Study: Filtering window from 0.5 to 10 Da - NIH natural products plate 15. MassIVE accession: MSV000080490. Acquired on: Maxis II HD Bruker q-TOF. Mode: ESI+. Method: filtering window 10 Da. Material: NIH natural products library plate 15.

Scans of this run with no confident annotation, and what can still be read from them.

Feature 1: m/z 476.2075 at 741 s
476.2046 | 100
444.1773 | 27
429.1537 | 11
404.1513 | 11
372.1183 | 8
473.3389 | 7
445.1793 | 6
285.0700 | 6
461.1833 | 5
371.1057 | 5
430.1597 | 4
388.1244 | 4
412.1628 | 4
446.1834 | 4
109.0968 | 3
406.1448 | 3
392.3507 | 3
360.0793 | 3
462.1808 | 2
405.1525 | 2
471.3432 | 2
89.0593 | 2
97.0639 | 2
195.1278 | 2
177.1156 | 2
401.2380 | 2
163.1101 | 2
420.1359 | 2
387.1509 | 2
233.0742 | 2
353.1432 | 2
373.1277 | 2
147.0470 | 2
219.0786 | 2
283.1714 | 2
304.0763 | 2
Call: Best ion formula, uncertain: C26H31NNaO6+.

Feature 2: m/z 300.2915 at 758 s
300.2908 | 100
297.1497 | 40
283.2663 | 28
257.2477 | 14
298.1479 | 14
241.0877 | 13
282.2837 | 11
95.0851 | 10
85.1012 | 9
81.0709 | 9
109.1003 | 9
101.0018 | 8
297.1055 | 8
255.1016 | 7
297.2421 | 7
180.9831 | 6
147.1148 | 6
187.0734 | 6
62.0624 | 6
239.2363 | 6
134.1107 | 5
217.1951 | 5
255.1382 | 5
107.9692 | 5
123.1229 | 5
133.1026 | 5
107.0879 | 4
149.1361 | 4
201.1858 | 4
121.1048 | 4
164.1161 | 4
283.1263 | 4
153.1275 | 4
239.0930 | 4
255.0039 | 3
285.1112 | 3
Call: The ion is C18H38NO2+.

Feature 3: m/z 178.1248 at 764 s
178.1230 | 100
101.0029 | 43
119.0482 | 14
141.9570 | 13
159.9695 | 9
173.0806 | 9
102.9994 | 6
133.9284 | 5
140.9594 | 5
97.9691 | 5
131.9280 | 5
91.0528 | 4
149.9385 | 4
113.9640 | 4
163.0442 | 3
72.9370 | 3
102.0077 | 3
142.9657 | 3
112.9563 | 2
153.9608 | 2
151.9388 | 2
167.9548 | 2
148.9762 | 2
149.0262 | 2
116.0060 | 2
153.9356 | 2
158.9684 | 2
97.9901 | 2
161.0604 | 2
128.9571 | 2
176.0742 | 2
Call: Best ion formula, uncertain: C11H16NO+. The call may need more than this one scan.

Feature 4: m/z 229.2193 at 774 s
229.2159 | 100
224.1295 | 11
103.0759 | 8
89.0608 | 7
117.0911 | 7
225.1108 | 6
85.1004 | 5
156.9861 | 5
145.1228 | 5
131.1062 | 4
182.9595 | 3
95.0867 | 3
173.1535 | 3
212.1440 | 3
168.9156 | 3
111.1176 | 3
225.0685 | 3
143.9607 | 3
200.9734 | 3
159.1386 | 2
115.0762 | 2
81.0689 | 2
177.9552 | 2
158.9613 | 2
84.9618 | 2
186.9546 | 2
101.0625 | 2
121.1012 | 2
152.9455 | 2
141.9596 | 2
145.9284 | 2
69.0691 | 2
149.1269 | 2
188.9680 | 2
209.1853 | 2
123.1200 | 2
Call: The ion is C14H29O2+. This scan alone may not settle the call.

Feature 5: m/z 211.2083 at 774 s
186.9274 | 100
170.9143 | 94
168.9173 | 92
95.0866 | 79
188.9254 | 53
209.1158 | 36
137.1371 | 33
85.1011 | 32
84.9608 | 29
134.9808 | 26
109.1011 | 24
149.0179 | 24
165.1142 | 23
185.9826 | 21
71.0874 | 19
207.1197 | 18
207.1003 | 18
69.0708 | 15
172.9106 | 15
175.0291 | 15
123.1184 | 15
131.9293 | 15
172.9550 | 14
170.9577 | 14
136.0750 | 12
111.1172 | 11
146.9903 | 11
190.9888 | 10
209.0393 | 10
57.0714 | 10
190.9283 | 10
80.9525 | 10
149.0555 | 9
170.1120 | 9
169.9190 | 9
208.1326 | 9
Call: Best ion formula, uncertain: C14H27O+. This scan alone may not settle the call. Much of the strong signal is not assigned to this ion.

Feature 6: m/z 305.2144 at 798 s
135.0443 | 100 <C8H7O2+>
305.2107 | 58 <C19H29O3+ precursor>
161.0601 | 22 <C10H9O2+>
175.0764 | 17 <C11H11O2+>
165.0547 | 16 <C9H9O3+>
151.0395 | 15 <C8H7O3+>
169.1586 | 11 <C11H21O+>
95.0860 | 10 <C7H11+>
107.0505 | 9
287.2010 | 8 <C19H27O2+ (H2O lost)>
136.0471 | 7
301.1376 | 6
131.0477 | 5
149.0613 | 5
81.0706 | 5 <C6H9+>
109.1029 | 5
189.0935 | 4
Call: Likely formula C19H28O3 ([M+H]+, ion C19H29O3+).
Candidates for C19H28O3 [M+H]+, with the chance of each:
- CCCCCCCCCCC(=O)Cc1ccc2c(c1)OCO2 (in silico) (0.11)
- 1-(1,3-benzodioxol-5-yl)dodecan-3-one, CCCCCCCCCC(=O)CCc1ccc2c(c1)OCO2 (0.06)
- 5-(3-decyloxiran-2-yl)-1,3-benzodioxole, CCCCCCCCCCC1OC1c1ccc2c(c1)OCO2 (in silico) (0.05)
- 2-Dodecanone, 12-(1,3-benzodioxol-5-yl)-, CC(=O)CCCCCCCCCCc1ccc2c(c1)OCO2 (0.04)
- none of these (0.74)

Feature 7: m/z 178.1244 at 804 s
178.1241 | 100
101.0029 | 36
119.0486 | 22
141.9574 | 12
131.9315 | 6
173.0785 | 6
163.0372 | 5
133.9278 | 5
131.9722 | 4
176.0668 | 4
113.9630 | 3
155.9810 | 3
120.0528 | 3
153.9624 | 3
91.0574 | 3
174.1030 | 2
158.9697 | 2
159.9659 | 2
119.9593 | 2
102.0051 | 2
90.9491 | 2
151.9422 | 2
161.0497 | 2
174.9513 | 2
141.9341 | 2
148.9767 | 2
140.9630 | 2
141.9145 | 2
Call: Best ion formula, uncertain: C11H16NO+. This scan alone may not settle the call.

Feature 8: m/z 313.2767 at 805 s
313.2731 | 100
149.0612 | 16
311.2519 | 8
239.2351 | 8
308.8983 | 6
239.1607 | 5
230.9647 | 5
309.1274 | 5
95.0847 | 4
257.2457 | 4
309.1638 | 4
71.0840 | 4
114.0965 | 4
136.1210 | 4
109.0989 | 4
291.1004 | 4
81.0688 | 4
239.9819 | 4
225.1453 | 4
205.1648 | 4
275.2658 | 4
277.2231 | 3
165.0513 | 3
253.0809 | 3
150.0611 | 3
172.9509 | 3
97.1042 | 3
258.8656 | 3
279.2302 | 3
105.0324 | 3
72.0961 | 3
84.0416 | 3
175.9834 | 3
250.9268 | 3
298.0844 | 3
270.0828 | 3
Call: Best ion formula, uncertain: C19H37O3+. The call may need more than this one scan.

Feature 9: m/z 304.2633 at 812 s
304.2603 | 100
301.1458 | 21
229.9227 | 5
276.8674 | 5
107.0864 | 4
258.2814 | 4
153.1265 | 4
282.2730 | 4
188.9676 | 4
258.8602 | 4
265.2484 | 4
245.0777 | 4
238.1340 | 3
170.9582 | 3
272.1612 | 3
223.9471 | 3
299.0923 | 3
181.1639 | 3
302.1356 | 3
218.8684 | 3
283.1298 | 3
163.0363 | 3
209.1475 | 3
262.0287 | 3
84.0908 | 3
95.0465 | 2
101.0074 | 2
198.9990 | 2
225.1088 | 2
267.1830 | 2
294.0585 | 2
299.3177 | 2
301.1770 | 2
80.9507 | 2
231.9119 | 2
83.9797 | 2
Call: The ion is C18H35NNaO+. Another ion of the same compound would help confirm this.

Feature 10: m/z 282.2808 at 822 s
282.2791 | 100 <C18H36NO+ precursor>
247.2425 | 22 <C18H31+ (H2O + NH3 lost)>
265.2526 | 20 <C18H33O+ (NH3 lost)>
111.1172 | 13 <C8H15+>
97.1019 | 12 <C7H13+>
135.1163 | 12 <C10H15+>
266.2567 | 10
149.1329 | 10 <C11H17+>
170.1534 | 7 <C10H20NO+>
95.0858 | 7 <C7H11+>
114.0923 | 7 <C6H12NO+>
149.0220 | 7
109.1016 | 7 <C8H13+>
128.1068 | 6 <C7H14NO+>
83.0854 | 6 <C6H11+>
100.0775 | 6
142.1229 | 6 <C8H16NO+>
121.1003 | 6
107.0850 | 6 <C8H11+>
248.2456 | 6
229.0497 | 5
69.0695 | 4 <C5H9+>
163.1470 | 4
137.1296 | 4
97.0664 | 4
125.0955 | 4 <C8H13O+>
184.1678 | 4
81.0691 | 3 <C6H9+>
139.1135 | 3
177.1617 | 3
212.1997 | 3
156.1388 | 3 <C9H18NO+>
111.0784 | 3
93.0684 | 3
279.0970 | 3
198.1841 | 3
Call: Tentatively the lipid FA 18:1 amide (C18H35NO, [M+H]+).

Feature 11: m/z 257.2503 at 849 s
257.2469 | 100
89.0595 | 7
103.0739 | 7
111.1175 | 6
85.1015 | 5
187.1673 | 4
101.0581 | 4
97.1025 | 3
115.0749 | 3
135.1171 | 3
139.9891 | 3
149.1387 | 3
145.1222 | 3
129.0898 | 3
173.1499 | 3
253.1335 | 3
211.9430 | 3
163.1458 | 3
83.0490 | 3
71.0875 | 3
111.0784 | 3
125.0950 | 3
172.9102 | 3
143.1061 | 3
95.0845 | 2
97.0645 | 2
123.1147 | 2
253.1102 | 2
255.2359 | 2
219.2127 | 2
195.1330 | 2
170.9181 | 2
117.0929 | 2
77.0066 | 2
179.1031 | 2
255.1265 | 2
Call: Best ion formula, uncertain: C16H33O2+.

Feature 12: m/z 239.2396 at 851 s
95.0860 | 100 <C7H11+>
109.1009 | 77 <C8H13+>
85.1018 | 62 <C6H13+>
81.0710 | 49 <C6H9+>
83.0853 | 42 <C6H11+>
71.0861 | 40 <C5H11+>
97.1024 | 34
236.1317 | 24
137.1337 | 18 <C10H17+>
234.0781 | 17
235.1720 | 15
69.0700 | 15 <C5H9+>
237.1472 | 14
96.0910 | 14
86.1034 | 14
237.1088 | 13
99.0824 | 12
115.9640 | 12
221.2350 | 11
236.1608 | 11
151.9415 | 11
156.9917 | 11
123.1196 | 9
235.0950 | 9
101.0073 | 8
213.9413 | 8
177.0865 | 8
113.1336 | 7 <C8H17+>
89.0576 | 7
99.1161 | 7 <C7H15+>
127.1512 | 7
165.1654 | 7
158.9909 | 6
162.9995 | 6
121.1032 | 6
151.9601 | 6
Call: Likely formula C16H32O2 ([M+H-H2O]+, ion C16H31O+). Class: Fatty Acyls. This scan alone may not settle the call.
Candidates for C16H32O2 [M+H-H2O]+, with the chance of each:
- Palmitic acid, CCCCCCCCCCCCCCCC(=O)O (0.30)
- 1-hydroxyhexadecan-4-one, CCCCCCCCCCCCC(=O)CCCO (0.04)
- none of these (0.66)

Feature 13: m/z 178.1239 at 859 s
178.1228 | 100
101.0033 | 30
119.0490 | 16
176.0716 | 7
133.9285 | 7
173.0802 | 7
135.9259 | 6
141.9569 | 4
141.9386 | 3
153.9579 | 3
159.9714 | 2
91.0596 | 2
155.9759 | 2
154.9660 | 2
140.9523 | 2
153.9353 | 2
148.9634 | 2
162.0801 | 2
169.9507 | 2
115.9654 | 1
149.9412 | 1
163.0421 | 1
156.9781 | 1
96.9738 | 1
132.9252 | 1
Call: Best ion formula, uncertain: C11H16NO+. This scan alone may not settle the call.

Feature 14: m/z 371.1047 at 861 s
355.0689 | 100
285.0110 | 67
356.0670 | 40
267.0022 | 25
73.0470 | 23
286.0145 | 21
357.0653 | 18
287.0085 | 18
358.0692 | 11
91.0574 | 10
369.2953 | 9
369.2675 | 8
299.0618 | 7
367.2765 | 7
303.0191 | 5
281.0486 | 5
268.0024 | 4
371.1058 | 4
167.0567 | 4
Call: Likely siloxane background ion.

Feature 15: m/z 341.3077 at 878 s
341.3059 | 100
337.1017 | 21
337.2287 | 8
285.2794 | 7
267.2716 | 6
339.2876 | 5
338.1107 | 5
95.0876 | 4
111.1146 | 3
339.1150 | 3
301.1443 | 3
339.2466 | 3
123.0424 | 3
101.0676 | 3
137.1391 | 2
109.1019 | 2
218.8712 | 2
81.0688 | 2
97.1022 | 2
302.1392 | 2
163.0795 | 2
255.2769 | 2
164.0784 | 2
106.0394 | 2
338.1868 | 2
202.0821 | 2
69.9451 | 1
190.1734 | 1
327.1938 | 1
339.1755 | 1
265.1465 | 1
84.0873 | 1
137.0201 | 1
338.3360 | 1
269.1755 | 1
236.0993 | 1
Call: Best ion formula, uncertain: C21H41O3+.

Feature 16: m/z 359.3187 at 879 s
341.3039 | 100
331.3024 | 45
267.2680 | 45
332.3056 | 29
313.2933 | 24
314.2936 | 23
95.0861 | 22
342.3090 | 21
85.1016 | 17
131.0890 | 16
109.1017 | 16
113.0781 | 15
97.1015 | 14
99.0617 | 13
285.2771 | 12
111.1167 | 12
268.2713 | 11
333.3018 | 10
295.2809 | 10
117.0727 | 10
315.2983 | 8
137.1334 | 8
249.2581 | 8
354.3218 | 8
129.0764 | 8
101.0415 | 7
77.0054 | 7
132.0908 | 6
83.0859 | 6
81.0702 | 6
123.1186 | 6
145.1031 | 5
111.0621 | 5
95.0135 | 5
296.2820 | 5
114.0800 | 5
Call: The ion is C21H43O4+.
